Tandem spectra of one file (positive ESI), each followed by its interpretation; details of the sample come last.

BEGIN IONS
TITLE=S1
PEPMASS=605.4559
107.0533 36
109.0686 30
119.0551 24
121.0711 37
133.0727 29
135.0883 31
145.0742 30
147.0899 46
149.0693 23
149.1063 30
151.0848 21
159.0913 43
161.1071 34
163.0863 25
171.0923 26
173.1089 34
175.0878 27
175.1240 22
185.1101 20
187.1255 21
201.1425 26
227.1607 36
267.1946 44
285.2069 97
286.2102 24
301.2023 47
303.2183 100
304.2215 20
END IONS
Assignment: By mass alone: 161.1071 C10H13N2+. Retention time: 5.6 min.

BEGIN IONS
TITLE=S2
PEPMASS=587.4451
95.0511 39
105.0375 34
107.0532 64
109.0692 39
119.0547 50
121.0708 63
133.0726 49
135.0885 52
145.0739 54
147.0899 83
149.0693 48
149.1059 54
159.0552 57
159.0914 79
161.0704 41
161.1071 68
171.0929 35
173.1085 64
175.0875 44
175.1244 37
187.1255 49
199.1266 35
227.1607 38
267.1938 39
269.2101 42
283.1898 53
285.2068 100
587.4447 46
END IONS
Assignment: By mass alone: 161.1071 C10H13N2+. Retention time: 5.6 min.

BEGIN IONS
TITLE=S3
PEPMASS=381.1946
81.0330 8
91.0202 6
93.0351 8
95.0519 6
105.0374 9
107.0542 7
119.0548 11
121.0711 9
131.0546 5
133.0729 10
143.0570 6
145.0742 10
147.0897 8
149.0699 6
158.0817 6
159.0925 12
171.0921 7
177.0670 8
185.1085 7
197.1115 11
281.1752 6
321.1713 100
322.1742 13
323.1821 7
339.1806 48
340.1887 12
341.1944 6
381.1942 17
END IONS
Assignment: By mass alone: 158.0817 C7H12NO3+. Retention time: 5.4 min.

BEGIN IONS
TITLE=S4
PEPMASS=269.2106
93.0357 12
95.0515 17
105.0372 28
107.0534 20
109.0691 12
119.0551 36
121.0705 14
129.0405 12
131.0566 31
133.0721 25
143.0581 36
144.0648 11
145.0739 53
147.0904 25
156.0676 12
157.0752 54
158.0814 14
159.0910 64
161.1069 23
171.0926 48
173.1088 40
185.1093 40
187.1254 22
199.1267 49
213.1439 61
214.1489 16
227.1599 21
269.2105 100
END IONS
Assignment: No annotation. Retention time: 5.3 min.

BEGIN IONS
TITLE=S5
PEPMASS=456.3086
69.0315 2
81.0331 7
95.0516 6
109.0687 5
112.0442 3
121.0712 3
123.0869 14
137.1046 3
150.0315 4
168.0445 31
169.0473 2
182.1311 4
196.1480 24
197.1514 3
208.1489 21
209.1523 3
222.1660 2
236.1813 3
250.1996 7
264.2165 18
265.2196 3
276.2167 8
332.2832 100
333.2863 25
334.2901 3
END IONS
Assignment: Candidate ion formulas, none certain: C21H47NO7P+, score 0.27. By mass alone: 81.0331 C5H5O+. Retention time: 5.4 min.

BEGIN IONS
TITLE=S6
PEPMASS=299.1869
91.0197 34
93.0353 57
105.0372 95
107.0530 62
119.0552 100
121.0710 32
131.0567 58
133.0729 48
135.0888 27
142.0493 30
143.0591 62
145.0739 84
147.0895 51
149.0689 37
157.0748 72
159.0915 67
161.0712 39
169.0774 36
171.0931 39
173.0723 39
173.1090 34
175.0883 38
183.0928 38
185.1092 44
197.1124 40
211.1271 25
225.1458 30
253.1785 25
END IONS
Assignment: Unassigned. Retention time: 5.4 min.

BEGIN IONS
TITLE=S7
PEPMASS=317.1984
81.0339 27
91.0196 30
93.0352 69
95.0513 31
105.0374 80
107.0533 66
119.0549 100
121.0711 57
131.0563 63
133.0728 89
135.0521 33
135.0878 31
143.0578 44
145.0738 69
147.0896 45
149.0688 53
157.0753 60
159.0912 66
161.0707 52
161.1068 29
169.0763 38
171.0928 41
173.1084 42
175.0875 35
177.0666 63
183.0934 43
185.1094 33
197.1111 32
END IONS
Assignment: By mass alone: 161.1068 C10H13N2+, 81.0339 C5H5O+. Retention time: 5.2 min.

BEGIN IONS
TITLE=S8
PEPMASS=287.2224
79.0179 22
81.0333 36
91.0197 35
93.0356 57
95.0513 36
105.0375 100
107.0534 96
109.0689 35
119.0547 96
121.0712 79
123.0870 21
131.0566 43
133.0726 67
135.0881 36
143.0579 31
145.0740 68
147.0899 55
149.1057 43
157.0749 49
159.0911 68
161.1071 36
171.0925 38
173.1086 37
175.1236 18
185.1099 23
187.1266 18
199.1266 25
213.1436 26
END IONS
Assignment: By mass alone: 161.1071 C10H13N2+, 81.0333 C5H5O+, 79.0179 C5H3O+. Retention time: 5.4 min.

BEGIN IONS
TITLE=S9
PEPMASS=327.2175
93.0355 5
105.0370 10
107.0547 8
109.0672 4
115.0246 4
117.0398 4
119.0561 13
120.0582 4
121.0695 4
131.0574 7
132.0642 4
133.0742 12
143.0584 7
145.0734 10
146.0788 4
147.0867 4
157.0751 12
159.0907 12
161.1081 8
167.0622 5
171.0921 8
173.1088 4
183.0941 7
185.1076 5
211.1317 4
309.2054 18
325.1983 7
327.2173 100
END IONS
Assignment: Mass differences fit H2O to 309.2054. Retention time: 5.3 min.

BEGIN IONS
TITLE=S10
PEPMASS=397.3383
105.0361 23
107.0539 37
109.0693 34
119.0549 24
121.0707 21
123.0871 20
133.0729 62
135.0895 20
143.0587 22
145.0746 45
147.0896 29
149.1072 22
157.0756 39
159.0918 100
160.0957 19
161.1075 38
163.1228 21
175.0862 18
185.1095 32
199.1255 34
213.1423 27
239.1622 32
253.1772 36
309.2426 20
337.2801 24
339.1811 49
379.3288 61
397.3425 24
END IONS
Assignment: By mass alone: 163.1228 C10H15N2+, 161.1075 C10H13N2+, 157.0756 C10H9N2+, 149.1072 C9H13N2+. Retention time: 5.5 min.

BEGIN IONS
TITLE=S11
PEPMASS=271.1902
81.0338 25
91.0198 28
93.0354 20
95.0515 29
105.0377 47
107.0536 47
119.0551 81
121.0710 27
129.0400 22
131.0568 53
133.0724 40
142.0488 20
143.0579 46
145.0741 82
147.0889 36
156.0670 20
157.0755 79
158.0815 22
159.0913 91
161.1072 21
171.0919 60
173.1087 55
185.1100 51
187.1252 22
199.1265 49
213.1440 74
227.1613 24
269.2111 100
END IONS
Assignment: By mass alone: 161.1072 C10H13N2+, 157.0755 C10H9N2+, 81.0338 C5H5O+. Retention time: 5.2 min.

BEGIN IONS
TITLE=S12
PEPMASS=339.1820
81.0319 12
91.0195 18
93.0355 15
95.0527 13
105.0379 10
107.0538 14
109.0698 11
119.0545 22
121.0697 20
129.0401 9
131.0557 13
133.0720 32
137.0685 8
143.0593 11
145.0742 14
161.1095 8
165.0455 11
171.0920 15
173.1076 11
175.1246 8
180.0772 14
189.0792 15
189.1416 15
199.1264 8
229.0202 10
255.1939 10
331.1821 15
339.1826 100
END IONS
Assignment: Unassigned. Retention time: 5.6 min.

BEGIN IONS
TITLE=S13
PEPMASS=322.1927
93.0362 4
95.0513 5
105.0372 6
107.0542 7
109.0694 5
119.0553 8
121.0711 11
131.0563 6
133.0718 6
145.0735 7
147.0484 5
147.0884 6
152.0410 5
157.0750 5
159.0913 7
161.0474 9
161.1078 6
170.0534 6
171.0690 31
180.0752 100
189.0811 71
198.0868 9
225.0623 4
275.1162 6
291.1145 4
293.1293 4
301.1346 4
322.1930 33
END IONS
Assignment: By mass alone: 161.1078 C10H13N2+. Retention time: 5.6 min.

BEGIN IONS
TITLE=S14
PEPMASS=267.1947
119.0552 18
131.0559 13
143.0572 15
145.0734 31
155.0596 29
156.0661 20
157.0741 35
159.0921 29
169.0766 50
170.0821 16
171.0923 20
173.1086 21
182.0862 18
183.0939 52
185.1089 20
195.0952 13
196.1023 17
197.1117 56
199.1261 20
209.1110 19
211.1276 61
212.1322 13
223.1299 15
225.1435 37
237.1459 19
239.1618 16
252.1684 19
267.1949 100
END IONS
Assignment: Mass differences fit C2H4 to 239.1618. Retention time: 5.6 min.

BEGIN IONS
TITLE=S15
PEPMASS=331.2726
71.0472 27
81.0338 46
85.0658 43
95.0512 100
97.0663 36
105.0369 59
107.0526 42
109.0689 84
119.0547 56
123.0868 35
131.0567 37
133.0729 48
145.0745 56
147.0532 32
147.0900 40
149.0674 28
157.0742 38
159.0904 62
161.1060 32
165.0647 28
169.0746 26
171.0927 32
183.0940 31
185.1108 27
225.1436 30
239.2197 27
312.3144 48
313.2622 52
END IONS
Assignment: Mass differences fit H2O to 313.2622. By mass alone: 81.0338 C5H5O+. Retention time: 5.7 min.

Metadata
Organism: Sarcophyton glaucum
Mass spectrometer: maXis
Study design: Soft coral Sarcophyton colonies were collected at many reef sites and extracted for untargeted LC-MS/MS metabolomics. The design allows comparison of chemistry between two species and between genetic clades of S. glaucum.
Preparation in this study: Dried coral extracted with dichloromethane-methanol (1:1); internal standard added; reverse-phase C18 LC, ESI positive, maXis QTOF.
Latitude and longitude as deposited: 7.08 N, 134.26 E
Material: soft coral tissue, dried
Method: C18 reverse phase, ESI positive, maXis
Extract: dichloromethane-methanol (1:1)
Genotype: clade D
Project: Sarcophyton coral samples from Palau
Keywords: coral
